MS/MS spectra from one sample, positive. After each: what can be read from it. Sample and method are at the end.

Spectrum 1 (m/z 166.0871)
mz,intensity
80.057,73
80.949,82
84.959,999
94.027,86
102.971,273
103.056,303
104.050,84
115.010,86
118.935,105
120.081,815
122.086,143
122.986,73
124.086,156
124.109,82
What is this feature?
Ion formula C9H12NO2+; adduct and structure open. This scan alone may not settle the call. Much of the strong signal is not assigned to this ion. RT = 1.9 min

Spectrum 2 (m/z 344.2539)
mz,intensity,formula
84.079,316,
85.082,120,
86.058,126,
86.096,999,C5H12N+
128.107,118,C7H14NO+
129.102,179,C6H13N2O+
140.112,76,
156.129,83,
170.089,76,
185.165,162,C10H21N2O+
197.041,108,
211.160,86,
229.149,97,
279.145,103,
Best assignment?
Best ion formula, uncertain: C17H34N3O4+. Estimated probability 0.57. RT = 2.6 min

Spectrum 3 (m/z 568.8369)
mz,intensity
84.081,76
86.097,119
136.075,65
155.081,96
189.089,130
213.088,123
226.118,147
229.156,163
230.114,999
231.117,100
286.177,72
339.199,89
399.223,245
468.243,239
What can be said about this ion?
By mass alone: 86.097 C5H12N+, 84.081 C5H10N+. Formula: undetermined. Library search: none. RT = 2.5 min

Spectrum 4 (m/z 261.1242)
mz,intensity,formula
86.060,72,C4H8NO+
91.054,51,C7H7+
103.055,61,
107.048,71,C7H7O+
110.071,48,
120.082,999,C8H10N+
121.084,64,
136.076,49,C8H10NO+
160.112,80,C11H14N+
170.070,156,
170.096,135,C12H12N+
187.123,86,C12H15N2+
215.119,52,C13H15N2O+
261.126,53,C14H17N2O3+ (precursor)
Annotation?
Tentatively cyclo(Phe-4-Hyp), O=C1C(Cc2ccccc2)N=C(O)C2CC(O)CN12 (C14H16N2O3, [M+H]+). Likely class: Carboxylic acids and derivatives. Estimated probability 0.53. RT = 2.5 min.
Candidates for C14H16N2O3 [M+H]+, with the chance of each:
- cyclo(Phe-4-Hyp), O=C1C(Cc2ccccc2)N=C(O)C2CC(O)CN12, p=0.53
- cyclo(-L-Phe-D-6-Hyp), O=C1C(Cc2ccccc2)N=C(O)C2(O)CCCN12, p=0.12
- 3S-hydroxylcyclo(S-Pro-S-Phe), O=C1NC(Cc2ccccc2)C(=O)N2C(O)CCC12, p=0.07
- O=C1NC(Cc2ccccc2)C(=O)N2CCC(O)C12, p=0.04
- other, p=0.24

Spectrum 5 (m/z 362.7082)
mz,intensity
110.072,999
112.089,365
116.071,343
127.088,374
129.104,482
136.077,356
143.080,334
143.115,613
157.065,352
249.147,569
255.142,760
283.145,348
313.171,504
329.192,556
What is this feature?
By mass alone: 116.071 C5H10NO2+. Formula: undetermined. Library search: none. RT = 2.2 min

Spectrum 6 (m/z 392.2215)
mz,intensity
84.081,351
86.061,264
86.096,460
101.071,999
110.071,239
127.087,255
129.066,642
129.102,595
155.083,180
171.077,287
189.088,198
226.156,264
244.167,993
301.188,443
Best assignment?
By mass alone: 129.066 C5H9N2O2+, 127.087 C6H11N2O+, 110.071 C5H8N3+, 101.071 C4H9N2O+, 86.096 C5H12N+, 86.061 C4H8NO+, 84.081 C5H10N+. Tentative formulas, best first: C17H34N3O5S+ 0.10. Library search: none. RT = 2.3 min

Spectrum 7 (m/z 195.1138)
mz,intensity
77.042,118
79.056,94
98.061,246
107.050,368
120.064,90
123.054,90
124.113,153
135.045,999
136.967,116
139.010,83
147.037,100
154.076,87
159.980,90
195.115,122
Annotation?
Ion formula C10H15N2O2+; adduct and structure open. This scan alone may not settle the call. RT = 2.1 min

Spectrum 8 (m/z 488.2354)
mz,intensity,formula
84.080,325,C5H10N+
86.061,999,
86.097,391,C5H12N+
129.100,571,
130.052,194,C8H6N2+•
136.064,206,C7H8N2O+•
143.080,725,
143.118,505,C7H15N2O+
171.079,512,C10H9N3+•
185.102,243,
195.077,185,C9H11N2O3+
205.081,288,C7H13N2O5+
318.129,980,C12H20N3O7+
319.138,398,C14H23O8+
Annotation?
Best ion formula, uncertain: C20H34N5O9+. Estimated probability 0.58. RT = 2.2 min.
Candidates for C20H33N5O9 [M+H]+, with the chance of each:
- CC(C)CC(NC(=O)CN)C(=O)N1CC(O)CC1C(=O)NCC(=O)NC(CCC(=O)O)C(=O)O, p=0.32
- other, p=0.68

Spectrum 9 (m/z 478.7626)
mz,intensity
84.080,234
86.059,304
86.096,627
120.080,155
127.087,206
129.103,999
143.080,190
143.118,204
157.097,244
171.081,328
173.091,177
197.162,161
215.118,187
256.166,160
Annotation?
By mass alone: 173.091 C7H13N2O3+, 129.103 C6H13N2O+, 127.087 C6H11N2O+, 120.080 C8H10N+, 86.096 C5H12N+, 86.059 C4H8NO+, 84.080 C5H10N+. Formula: undetermined. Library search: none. RT = 2.4 min

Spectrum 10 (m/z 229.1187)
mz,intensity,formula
83.047,87,
84.045,214,C4H6NO+
86.096,999,C5H12N+
114.922,92,
116.072,724,
117.073,101,
118.946,95,
127.085,95,
128.956,129,
131.974,129,
163.944,87,
183.112,186,C9H15N2O2+
186.953,88,
219.878,92,
What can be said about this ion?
Best ion formula, uncertain: C10H17N2O4+. Likely class: Carboxylic acids and derivatives. Estimated probability 0.80. RT = 1.9 min

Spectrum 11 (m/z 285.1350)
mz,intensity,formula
82.051,391,
83.059,139,
84.082,243,
110.072,999,C5H8N3+
116.069,166,
120.082,630,C8H10N+
129.100,236,
164.117,104,C9H14N3+
166.059,206,
212.118,477,C13H14N3+
225.127,111,C14H15N3+•
239.126,153,
244.160,102,
285.137,391,C15H17N4O2+ (precursor)
What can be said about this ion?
Best ion formula, uncertain: C15H17N4O2+. Estimated probability 0.58. RT = 1.8 min.
Candidates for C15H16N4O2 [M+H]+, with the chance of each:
- CYCLO(-HIS-PHE), O=C1NC(Cc2cnc[nH]2)C(=O)NC1Cc1ccccc1, p=0.39
- other, p=0.61

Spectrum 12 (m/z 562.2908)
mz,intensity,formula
86.096,578,C5H12N+
116.069,298,
120.082,316,
159.093,341,
175.107,334,
185.093,452,
203.103,375,C8H15N2O4+
213.121,439,C8H15N5O2+•
215.140,267,C13H17N3+•
229.156,999,C11H21N2O3+
230.160,467,
240.134,347,C11H18N3O3+
263.141,401,
442.135,265,
Annotation?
Likely formula C24H43N5O8S ([M+H]+, ion C24H44N5O8S+). This scan alone may not settle the call. Estimated probability 0.92. RT = 2.6 min

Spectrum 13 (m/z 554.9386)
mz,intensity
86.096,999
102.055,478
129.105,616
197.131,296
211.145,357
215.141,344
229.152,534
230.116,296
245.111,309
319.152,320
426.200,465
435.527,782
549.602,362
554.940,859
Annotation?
By mass alone: 102.055 C4H8NO2+, 86.096 C5H12N+. Formula: undetermined. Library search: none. RT = 2.6 min

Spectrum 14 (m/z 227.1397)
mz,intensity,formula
86.060,999,C4H8NO+
86.096,454,C5H12N+
114.055,370,C5H8NO2+
114.091,243,C6H12NO+
124.111,156,
125.071,149,C6H9N2O+
136.113,197,
143.081,110,C6H11N2O2+
153.140,390,C9H17N2+
170.070,102,
181.135,164,
199.145,159,C10H19N2O2+
212.038,196,
227.139,720,C11H19N2O3+ (precursor)
What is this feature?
Likely cyclo(L-Leu-L-4-Hyp), CC(C)CC1NC(=O)C2CC(O)CN2C1=O or a close isomer (C11H18N2O3, [M+H]+). Estimated probability 0.83. RT = 2.4 min.
Candidates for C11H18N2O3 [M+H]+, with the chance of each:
- cyclo(L-Leu-L-4-Hyp), CC(C)CC1NC(=O)C2CC(O)CN2C1=O, p=0.26
- CC(C)CC1NC(=O)C2C(O)CCN2C1=O, p=0.13
- CCC(C)C1NC(=O)C2CC(O)CN2C1=O, p=0.05
- other, p=0.56

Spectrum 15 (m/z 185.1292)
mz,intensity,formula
84.082,182,C5H10N+
86.096,999,C5H12N+
94.068,97,
97.970,108,
112.112,216,C7H14N+
113.033,74,
113.094,119,
113.965,236,
115.052,98,
116.969,71,
128.058,249,
140.107,191,C8H14NO+
157.136,137,
180.039,66,
Annotation?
Best ion formula, uncertain: C9H17N2O2+. Likely class: Carboxylic acids and derivatives. Estimated probability 0.57. RT = 2.5 min

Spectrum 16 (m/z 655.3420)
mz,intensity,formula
129.102,195,C6H13N2O+
155.082,226,C7H11N2O2+
171.076,537,C7H11N2O3+
189.087,176,C7H13N2O4+
226.119,186,C10H16N3O3+
260.123,186,
286.140,190,
311.173,182,
315.168,519,
339.165,371,
357.176,322,
485.234,999,
486.238,255,
655.338,182,C28H47N8O10+ (precursor)
Annotation?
Best ion formula, uncertain: C28H47N8O10+. Estimated probability 0.55. RT = 2.4 min

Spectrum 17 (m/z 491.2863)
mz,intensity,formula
84.082,155,
120.080,134,C8H10N+
127.087,120,C6H11N2O+
129.102,111,C6H13N2O+
136.077,393,C8H10NO+
155.081,221,C7H11N2O2+
182.080,116,C7H10N4O2+•
187.143,113,
229.157,999,C14H19N3+•
230.159,137,
235.142,227,
263.140,221,C14H19N2O3+
264.146,115,C14H20N2O3+•
429.215,108,
What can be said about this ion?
Best ion formula, uncertain: C25H39N4O6+. Estimated probability 0.58. RT = 2.6 min.
Candidates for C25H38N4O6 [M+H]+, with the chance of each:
- tyrosyl-l-valyl-l-prolyl-l-leucine, CC(C)CC(NC(=O)C1CCCN1C(=O)C(NC(=O)C(N)Cc1ccc(O)cc1)C(C)C)C(=O)O, p=0.32
- other, p=0.68

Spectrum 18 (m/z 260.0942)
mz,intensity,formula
84.081,174,C5H10N+
86.098,216,
90.055,91,C3H8NO2+
91.055,121,
93.070,119,C7H9+
103.055,172,C8H7+
105.065,110,
121.065,999,C8H9O+
130.070,93,
140.039,93,
185.092,93,
190.038,102,
212.997,89,
240.099,131,
Best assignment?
Likely formula C11H17NO4S ([M+H]+, ion C11H18NO4S+). Estimated probability 0.77. RT = 1.8 min

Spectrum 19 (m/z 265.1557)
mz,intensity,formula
86.095,95,
91.054,178,C7H7+
103.056,77,
116.070,197,C5H10NO2+
120.080,999,C8H10N+
130.065,89,C9H8N+
131.069,57,
133.081,80,
166.085,91,
175.086,88,C10H11N2O+
176.115,53,
203.080,77,
205.094,55,
246.100,60,
What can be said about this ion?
Likely formula C14H20N2O3 ([M+H]+, ion C14H21N2O3+). Estimated probability 0.80. RT = 2.4 min

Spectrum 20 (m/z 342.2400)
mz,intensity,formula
84.082,212,
86.097,999,C5H12N+
87.100,152,
124.086,151,C6H10N3+
169.107,200,
181.099,190,
183.150,578,
197.102,220,
214.129,159,
217.136,194,
229.154,896,C11H21N2O3+
230.160,295,
245.188,159,C15H23N3+•
311.185,132,
Best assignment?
Likely formula C17H31N3O4 ([M+H]+, ion C17H32N3O4+). Estimated probability 0.77. RT = 2.6 min.
Candidates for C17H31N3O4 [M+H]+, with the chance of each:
- diprotin A, CCC(C)C(N)C(=O)N1CCCC1C(=O)NC(C(=O)O)C(C)CC, p=0.20
- Leu-Pro-Ile, CCC(C)C(NC(=O)C1CCCN1C(=O)C(N)CC(C)C)C(=O)O, p=0.08
- Ile-Pro-Leu, CCC(C)C(N)C(=O)N1CCCC1C(=O)NC(CC(C)C)C(=O)O, p=0.05
- Leu-Pro-Leu, CC(C)CC(N)C(=O)N1CCCC1C(=O)NC(CC(C)C)C(=O)O, p=0.04
- other, p=0.63

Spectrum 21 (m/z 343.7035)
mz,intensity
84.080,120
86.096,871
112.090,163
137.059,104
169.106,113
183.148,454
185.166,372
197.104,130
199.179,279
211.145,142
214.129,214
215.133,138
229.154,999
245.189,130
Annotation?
By mass alone: 86.096 C5H12N+, 84.080 C5H10N+. Formula: undetermined. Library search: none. RT = 2.6 min

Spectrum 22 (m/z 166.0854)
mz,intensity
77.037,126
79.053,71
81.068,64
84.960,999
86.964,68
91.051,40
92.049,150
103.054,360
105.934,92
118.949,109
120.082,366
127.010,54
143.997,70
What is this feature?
Ion formula C9H12NO2+; adduct and structure open. This scan alone may not settle the call. Much of the strong signal is not assigned to this ion. RT = 1.8 min

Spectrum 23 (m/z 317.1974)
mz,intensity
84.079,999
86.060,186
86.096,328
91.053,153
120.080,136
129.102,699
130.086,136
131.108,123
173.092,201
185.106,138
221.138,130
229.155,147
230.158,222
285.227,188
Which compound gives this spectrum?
Best ion formula, uncertain: C17H25N4O2+. This ion alone may not settle the call. RT = 2.2 min

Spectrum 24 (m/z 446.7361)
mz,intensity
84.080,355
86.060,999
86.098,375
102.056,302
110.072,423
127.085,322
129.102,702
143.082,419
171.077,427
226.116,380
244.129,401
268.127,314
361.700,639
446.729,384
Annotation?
By mass alone: 86.060 C4H8NO+, 84.080 C5H10N+. Formula: undetermined. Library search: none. RT = 2.2 min

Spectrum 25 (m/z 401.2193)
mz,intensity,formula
84.081,407,C5H10N+
86.096,999,C5H12N+
99.094,242,
116.071,513,C5H10NO2+
127.088,759,
129.104,256,
130.065,456,C9H8N+
155.080,435,
159.092,595,C10H11N2+
187.083,348,C6H11N4O3+
213.139,494,C14H17N2+
229.155,515,C11H21N2O3+
258.160,254,C15H20N3O+
286.177,251,C13H24N3O4+
Annotation?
[M+H]+ of C21H28N4O4; a weak lead is CC(C)C(NC(=O)C(N)Cc1c[nH]c2ccccc12)C(=O)N1CCCC1C(=O)O or something close to it. Likely class: Carboxylic acids and derivatives. This scan alone may not settle the call. Estimated probability 0.51. RT = 2.6 min.
Candidates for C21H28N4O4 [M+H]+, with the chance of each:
- CC(C)C(NC(=O)C(N)Cc1c[nH]c2ccccc12)C(=O)N1CCCC1C(=O)O, p=0.35
- other, p=0.65

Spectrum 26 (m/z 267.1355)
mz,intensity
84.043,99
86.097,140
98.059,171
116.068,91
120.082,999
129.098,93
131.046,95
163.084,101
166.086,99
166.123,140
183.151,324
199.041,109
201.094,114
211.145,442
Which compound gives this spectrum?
Best ion formula, uncertain: C13H19N2O4+. This scan alone may not settle the call. RT = 1.9 min

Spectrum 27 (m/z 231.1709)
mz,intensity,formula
84.044,396,C4H6NO+
84.080,209,
85.047,57,
86.097,964,C5H12N+
87.099,71,
93.076,58,
95.064,112,
110.072,106,
112.022,87,
115.086,91,C5H11N2O+
116.072,999,
120.088,61,
142.024,78,
185.071,80,
Which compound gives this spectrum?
Likely formula C11H22N2O3 ([M+H]+, ion C11H23N2O3+). This scan alone may not settle the call. Estimated probability 0.73. RT = 2.2 min

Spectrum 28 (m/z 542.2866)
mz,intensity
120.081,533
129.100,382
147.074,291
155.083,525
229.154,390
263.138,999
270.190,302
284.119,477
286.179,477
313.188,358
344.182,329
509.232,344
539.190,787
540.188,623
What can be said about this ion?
By mass alone: 120.081 C8H10N+. Formula: undetermined. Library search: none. RT = 2.6 min

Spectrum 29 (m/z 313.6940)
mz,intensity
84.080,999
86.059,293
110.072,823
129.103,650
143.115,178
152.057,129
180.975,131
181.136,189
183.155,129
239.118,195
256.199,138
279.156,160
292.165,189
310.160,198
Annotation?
By mass alone: 86.059 C4H8NO+, 84.080 C5H10N+. Formula: undetermined. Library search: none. RT = 2.2 min

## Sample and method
MS platform: maXis
This injection: time: 72 h anaerobic incubation; medium: fecal culture medium with bile salts; run type: medium control; extract: methanol; strain: Olsenella sp. F0356; method: polar C18 reverse phase, positive ESI, maXis Q-ToF
Project: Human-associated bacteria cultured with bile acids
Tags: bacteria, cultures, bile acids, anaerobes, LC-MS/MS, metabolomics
